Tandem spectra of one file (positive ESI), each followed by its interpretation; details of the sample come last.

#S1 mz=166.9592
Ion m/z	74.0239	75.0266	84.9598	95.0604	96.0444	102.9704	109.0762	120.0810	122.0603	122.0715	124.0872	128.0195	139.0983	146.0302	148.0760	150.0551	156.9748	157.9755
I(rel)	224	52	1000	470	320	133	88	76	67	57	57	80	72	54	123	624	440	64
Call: No confident match or formula. tR 0.3 min.

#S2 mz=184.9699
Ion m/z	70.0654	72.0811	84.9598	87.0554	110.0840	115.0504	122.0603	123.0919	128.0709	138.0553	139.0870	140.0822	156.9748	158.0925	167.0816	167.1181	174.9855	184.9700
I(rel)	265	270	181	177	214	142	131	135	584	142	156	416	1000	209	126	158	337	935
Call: Losses from the precursor: CO to 156.9748. tR 0.3 min.

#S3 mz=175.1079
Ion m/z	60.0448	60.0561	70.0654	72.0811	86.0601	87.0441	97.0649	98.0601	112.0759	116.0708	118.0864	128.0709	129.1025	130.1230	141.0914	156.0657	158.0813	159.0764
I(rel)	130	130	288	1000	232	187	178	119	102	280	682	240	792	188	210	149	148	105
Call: Likely Gly-Val, CC(C)C(NC(=O)CN)C(=O)O or a close isomer (C7H14N2O3, [M+H]+). Likely class: Carboxylic acids and derivatives. tR 0.4 min.
Peak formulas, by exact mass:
- 60.0448 C2H6NO+ loss of C5H9NO2
- 70.0654 C4H8N+ loss of C3H7NO3
- 72.0811 C4H10N+ loss of C3H5NO3
- 86.0601 C4H8NO+ loss of C3H7NO2
- 87.0441 C4H7O2+ loss of C3H8N2O
- 97.0649 C6H9O+ loss of CH6N2O2
- 98.0601 C5H8NO+ loss of C2H7NO2
- 112.0759 C6H10NO+ loss of CH5NO2
- 116.0708 C5H10NO2+ loss of C2H5NO
- 118.0864 C5H12NO2+ loss of C2H3NO
- 128.0709 C6H10NO2+ loss of CH5NO
- 129.1025 C6H13N2O+ loss of CH2O2
- 158.0813 C7H12NO3+ loss of NH3
- 159.0764 C6H11N2O3+ loss of CH4
Ranked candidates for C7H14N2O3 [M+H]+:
- Gly-Val, CC(C)C(NC(=O)CN)C(=O)O 84%
- other 16%

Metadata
Sample origin: Homo sapiens
Acquired on: Q Exactive
Study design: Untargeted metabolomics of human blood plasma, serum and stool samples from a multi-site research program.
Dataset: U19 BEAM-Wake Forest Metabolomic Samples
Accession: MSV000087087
